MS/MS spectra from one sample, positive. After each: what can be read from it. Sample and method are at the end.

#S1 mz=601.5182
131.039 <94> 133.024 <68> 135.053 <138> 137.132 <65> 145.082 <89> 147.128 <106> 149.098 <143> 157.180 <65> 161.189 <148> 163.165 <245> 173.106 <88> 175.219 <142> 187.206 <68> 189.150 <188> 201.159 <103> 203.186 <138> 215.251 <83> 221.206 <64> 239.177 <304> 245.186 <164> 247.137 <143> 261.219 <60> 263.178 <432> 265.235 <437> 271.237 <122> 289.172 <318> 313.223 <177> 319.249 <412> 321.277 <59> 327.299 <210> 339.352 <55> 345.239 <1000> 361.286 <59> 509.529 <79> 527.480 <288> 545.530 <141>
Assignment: Ion formula C39H69O4+; adduct and structure open. This scan alone may not settle the call. Some main peaks are unassigned, so the spectrum may be mixed. Retention 958 s.

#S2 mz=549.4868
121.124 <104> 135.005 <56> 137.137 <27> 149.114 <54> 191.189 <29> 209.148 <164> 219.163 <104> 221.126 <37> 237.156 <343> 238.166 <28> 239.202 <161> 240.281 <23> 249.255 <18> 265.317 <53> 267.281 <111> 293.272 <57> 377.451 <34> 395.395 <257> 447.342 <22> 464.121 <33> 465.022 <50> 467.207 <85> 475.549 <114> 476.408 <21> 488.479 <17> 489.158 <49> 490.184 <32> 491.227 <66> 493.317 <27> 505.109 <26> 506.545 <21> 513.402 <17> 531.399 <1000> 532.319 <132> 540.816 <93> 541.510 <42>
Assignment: Ion formula C35H65O4+; adduct and structure open. This scan alone may not settle the call. Some main peaks are unassigned, so the spectrum may be mixed. Retention 898 s.

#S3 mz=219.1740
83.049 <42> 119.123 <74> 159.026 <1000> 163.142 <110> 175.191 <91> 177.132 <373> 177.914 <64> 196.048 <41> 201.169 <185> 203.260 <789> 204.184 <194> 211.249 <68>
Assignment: Best ion formula, uncertain: C15H23O+. This scan alone may not settle the call. Some main peaks are unassigned, so the spectrum may be mixed. Retention 874 s.

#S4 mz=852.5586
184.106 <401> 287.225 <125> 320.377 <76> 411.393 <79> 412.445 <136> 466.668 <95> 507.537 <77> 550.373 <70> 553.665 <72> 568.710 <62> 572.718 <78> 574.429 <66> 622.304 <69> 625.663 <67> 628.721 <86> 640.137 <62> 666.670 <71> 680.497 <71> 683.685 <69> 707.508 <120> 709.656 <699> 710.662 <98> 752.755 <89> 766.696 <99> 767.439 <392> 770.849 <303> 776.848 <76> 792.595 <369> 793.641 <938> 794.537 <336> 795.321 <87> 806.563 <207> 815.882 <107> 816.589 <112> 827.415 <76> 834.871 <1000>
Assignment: Best ion formula, uncertain: C43H83NO13P+. This ion alone may not settle the call. Some main peaks are unassigned, so the spectrum may be mixed. Retention 919 s.

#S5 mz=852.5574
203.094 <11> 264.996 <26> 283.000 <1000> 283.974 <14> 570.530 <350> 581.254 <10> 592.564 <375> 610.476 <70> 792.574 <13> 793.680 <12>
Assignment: Best ion formula, uncertain: C48H79NNaO10+. This ion alone may not settle the call. Estimated probability 0.69. Retention 945 s.

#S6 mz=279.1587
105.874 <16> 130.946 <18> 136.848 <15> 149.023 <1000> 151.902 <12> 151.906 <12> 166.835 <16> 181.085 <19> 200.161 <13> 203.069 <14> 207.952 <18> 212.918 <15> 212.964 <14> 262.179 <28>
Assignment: C16H23O4+; most likely C16H22O4 as [M+H]+. No structure assigned. Estimated probability 0.83. Retention 949 s.
Peak assignments: 149.023 C8H5O3+ (C8H18O lost)
Ranked candidates for C16H22O4 [M+H]+: Diisobutyl phthalate, CC(C)COC(=O)c1ccccc1C(=O)OCC(C)C: 0.10 | Dibutyl phthalate, CCCCOC(=O)c1ccccc1C(=O)OCCCC: 0.09 | Octyl hydrogen phthalate, CCCCCCCCOC(=O)c1ccccc1C(=O)O: 0.08 | 2-Methyl butyl propyl phthalate, CCCOC(=O)c1ccccc1C(=O)OCC(C)CC: 0.03 | none of these: 0.70

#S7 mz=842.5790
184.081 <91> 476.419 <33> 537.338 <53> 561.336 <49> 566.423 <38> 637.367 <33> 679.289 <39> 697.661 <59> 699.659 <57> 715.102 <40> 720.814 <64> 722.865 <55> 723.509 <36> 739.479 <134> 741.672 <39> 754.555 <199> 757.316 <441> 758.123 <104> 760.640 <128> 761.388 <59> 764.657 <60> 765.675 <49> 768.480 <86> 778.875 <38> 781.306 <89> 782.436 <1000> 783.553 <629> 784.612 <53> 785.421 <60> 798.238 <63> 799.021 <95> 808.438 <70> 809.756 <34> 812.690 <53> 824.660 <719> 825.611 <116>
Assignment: Best ion formula, uncertain: C50H76N5O6+. This ion alone may not settle the call. Retention 888 s.

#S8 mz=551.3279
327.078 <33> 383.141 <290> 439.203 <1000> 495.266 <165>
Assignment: Tentatively bis(2,4-ditert-butylphenyl) phenyl phosphate, CC(C)(C)c1ccc(OP(=O)(Oc2ccccc2)Oc2ccc(C(C)(C)C)cc2C(C)(C)C)c(C(C)(C)C)c1 (C34H47O4P, [M+H]+). Likely class: Organic phosphoric acids and derivatives. Estimated probability 0.55. Retention 913 s.
Peak assignments: 383.141 C22H24O4P+ (C12H24 lost) | 439.203 C26H32O4P+ (C8H16 lost) | 495.266 C30H40O4P+ (C4H8 lost)
Ranked candidates for C34H47O4P [M+H]+: bis(2,4-ditert-butylphenyl) phenyl phosphate, CC(C)(C)c1ccc(OP(=O)(Oc2ccccc2)Oc2ccc(C(C)(C)C)cc2C(C)(C)C)c(C(C)(C)C)c1: 0.55 | none of these: 0.45

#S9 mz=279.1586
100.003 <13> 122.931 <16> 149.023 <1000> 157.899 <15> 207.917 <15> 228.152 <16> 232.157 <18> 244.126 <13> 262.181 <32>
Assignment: C16H23O4+; most likely C16H22O4 as [M+H]+. No structure assigned. Likely class: Benzene and substituted derivatives. Estimated probability 0.82. Retention 918 s.
Peak assignments: 149.023 C8H5O3+ (C8H18O lost)
Ranked candidates for C16H22O4 [M+H]+: Diisobutyl phthalate, CC(C)COC(=O)c1ccccc1C(=O)OCC(C)C: 0.29 | Dibutyl phthalate, CCCCOC(=O)c1ccccc1C(=O)OCCCC: 0.09 | Octyl hydrogen phthalate, CCCCCCCCOC(=O)c1ccccc1C(=O)O: 0.06 | none of these: 0.56

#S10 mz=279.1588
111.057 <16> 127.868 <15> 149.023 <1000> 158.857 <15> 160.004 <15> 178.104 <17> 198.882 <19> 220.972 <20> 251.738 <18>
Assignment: C16H23O4+; most likely C16H22O4 as [M+H]+. No structure assigned. Estimated probability 0.85. Retention 879 s.
Peak assignments: 149.023 C8H5O3+ (C8H18O lost)
Ranked candidates for C16H22O4 [M+H]+: Dibutyl phthalate, CCCCOC(=O)c1ccccc1C(=O)OCCCC: 0.29 | Diisobutyl phthalate, CC(C)COC(=O)c1ccccc1C(=O)OCC(C)C: 0.07 | Octyl hydrogen phthalate, CCCCCCCCOC(=O)c1ccccc1C(=O)O: 0.05 | MEHP, CCCCC(CC)COC(=O)c1ccccc1C(=O)O: 0.05 | none of these: 0.54

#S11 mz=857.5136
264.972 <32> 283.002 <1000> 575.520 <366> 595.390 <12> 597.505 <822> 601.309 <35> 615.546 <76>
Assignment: Best ion formula, uncertain: C43H79NaO13P+. Likely class: Glycerophospholipids. This scan alone may not settle the call. Estimated probability 0.84. Retention 918 s.
Peak assignments: 575.520 C41H67O+ | 597.505 C34H70NaO6+

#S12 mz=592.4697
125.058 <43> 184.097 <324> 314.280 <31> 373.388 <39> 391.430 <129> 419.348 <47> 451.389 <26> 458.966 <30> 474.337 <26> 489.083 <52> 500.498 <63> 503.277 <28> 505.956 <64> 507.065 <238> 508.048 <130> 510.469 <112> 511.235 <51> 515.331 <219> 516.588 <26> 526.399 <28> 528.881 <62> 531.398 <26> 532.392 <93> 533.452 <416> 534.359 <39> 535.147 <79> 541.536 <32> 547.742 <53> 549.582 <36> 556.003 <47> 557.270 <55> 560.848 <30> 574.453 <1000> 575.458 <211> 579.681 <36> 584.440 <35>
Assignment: Ion formula C32H67NO6P+; adduct and structure open. This scan alone may not settle the call. Retention 882 s.

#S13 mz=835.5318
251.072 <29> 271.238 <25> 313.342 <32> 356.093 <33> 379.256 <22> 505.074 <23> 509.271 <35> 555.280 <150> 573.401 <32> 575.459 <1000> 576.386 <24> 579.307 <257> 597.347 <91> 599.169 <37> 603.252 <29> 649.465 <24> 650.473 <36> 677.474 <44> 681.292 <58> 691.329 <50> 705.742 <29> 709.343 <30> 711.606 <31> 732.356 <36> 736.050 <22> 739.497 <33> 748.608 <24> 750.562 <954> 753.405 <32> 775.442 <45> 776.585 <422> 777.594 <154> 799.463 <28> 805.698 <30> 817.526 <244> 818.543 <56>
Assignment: Best ion formula, uncertain: C48H76NaO10+. This scan alone may not settle the call. Some main peaks are unassigned, so the spectrum may be mixed. Retention 920 s.

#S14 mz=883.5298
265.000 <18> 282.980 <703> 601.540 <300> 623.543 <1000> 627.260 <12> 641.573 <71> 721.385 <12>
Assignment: Best ion formula, uncertain: C47H80O13P+. This scan alone may not settle the call. Retention 955 s.

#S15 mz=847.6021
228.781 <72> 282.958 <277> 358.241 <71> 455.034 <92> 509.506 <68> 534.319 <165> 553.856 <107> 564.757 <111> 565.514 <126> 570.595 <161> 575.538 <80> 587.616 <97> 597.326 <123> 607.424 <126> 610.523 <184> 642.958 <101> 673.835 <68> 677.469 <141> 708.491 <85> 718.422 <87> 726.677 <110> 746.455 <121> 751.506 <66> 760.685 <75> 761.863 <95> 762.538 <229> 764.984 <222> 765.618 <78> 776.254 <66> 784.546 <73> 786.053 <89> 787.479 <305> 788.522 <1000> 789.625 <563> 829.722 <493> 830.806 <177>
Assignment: Best ion formula, uncertain: C48H83N2O10+. This scan alone may not settle the call. Retention 948 s.

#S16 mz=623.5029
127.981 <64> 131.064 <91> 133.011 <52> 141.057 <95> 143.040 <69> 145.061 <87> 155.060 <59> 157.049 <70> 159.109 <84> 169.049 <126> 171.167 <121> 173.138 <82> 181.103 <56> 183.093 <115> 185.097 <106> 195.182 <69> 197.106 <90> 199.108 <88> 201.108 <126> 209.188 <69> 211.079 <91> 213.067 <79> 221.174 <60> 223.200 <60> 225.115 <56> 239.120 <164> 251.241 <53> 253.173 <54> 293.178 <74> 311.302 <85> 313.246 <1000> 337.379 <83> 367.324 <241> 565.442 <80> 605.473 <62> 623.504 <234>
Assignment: Ion formula C41H67O4+; adduct and structure open. This scan alone may not settle the call. Some main peaks are unassigned, so the spectrum may be mixed. Retention 881 s.

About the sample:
Mass spectrometer: LTQ Velos ETD
Method: LC-MS/MS lipidomics, positive mode
Run type: pooled QC
Study: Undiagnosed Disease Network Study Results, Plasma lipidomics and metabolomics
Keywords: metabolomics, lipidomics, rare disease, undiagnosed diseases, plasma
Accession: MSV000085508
